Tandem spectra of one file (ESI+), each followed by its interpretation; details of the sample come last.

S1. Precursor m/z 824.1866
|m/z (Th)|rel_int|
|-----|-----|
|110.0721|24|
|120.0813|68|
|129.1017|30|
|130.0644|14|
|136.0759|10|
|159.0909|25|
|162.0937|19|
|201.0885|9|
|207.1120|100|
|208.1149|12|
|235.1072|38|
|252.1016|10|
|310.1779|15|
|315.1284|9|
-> Fragments with one fitting formula: 159.0909 C10H11N2+, 136.0759 C8H10NO+, 130.0644 C9H8N+. Formula: undetermined. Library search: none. It comes off at 4.9 min.

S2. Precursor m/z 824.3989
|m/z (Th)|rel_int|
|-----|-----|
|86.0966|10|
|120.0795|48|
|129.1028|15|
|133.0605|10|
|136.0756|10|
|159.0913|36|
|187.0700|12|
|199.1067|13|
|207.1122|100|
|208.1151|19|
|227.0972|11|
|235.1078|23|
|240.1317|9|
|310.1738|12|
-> Fragments with one fitting formula: 159.0913 C10H11N2+, 136.0756 C8H10NO+, 120.0795 C8H10N+, 86.0966 C5H12N+. Formula: undetermined. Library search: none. It comes off at 4.9 min.

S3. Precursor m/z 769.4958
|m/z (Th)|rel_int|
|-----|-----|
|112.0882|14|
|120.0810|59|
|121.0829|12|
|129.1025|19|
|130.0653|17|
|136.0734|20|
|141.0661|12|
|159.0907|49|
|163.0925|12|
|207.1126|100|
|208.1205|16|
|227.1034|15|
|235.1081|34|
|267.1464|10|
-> Fragments with one fitting formula: 159.0907 C10H11N2+, 130.0653 C9H8N+, 129.1025 C6H13N2O+, 120.0810 C8H10N+. Formula: undetermined. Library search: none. It comes off at 4.9 min.

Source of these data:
Sample origin: Homo sapiens
Instrument: maXis
Material: plasma
Title: S aureus infection biomarkers
Tags: GNPS, Metabolomics, plasma, human
MassIVE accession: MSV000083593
